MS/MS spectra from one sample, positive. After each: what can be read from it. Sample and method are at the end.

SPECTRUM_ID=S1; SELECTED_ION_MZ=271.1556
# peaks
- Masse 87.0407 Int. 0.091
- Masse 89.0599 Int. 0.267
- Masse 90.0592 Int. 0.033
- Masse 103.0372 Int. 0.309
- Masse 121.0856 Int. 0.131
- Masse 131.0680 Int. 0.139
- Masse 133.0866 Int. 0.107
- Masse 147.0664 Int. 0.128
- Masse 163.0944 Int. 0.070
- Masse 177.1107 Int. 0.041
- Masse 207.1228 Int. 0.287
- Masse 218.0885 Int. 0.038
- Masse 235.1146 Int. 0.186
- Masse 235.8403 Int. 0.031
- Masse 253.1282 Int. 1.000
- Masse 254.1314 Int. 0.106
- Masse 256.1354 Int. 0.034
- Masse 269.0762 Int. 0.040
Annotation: By mass alone: 121.0856 C5H13O3+, 89.0599 C4H9O2+. Commonly read as 89.0599 (polyethylene glycol unit), though other structures fit. Observed at 117 s.

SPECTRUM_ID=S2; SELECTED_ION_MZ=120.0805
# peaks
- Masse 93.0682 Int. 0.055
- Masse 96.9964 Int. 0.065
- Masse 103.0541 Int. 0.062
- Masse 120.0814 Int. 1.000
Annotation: Composition C8H10N+; not identified further. This scan alone may not settle the call. Observed at 44 s.

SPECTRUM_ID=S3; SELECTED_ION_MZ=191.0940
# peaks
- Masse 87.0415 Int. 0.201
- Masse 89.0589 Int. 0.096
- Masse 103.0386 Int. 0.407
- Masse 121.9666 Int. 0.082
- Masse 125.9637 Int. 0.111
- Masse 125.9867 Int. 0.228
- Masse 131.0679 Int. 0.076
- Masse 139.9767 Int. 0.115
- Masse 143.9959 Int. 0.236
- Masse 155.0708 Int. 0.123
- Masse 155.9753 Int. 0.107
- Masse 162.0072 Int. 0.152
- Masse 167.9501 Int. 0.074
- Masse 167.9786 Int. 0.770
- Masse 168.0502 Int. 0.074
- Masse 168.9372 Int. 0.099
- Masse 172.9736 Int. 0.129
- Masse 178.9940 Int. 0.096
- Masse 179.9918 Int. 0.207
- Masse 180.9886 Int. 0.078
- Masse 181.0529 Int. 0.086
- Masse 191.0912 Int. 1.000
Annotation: No annotation. Observed at 55 s.

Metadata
Organism: Homo sapiens
Mass spectrometer: maXis
Study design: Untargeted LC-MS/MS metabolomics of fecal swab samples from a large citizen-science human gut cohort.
Material: feces
Extract: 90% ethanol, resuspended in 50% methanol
Clinical group: unhealthy (not otherwise specified)
Dataset: AmericanGut3K dataset
Keywords: Fecal
